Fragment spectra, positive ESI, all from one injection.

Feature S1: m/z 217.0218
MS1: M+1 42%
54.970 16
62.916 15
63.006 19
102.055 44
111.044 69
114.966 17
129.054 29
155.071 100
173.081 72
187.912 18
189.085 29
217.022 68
Best ion formula, uncertain: C6H8NaO7+. What was isolated is the M+2 isotope of that ion. Eluted at 10.8 min. Energy setting: 35.

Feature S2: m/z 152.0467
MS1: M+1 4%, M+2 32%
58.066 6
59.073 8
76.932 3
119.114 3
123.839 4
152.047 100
Best ion formula, uncertain: C6H11KNO+. Another ion of the same compound would help confirm this. Eluted at 12.2 min. Energy setting: 35.
Peak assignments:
m/z 58.066 C3H8N+
m/z 152.047 C6H11KNO+ precursor

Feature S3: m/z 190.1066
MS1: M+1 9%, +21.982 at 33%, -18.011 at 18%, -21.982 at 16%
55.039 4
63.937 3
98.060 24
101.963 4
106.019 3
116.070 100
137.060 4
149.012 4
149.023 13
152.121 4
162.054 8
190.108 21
The ion is C8H16NO4+. A better scan would help confirm this. Eluted at 16.9 min. Energy setting: 35.
Peak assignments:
m/z 98.060 C5H8NO+
m/z 116.070 C5H10NO2+
m/z 190.108 C8H16NO4+ precursor

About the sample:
Sample origin: Mus musculus
Acquired on: Thermo Q Exactive Orbitrap
Material: fetal brain
Genotype: wild type dam
Time: embryonic day 15
Treatment: 13C-glucose infusion of dam for 3 hours
Health: normal pregnancy (euglycemic)
This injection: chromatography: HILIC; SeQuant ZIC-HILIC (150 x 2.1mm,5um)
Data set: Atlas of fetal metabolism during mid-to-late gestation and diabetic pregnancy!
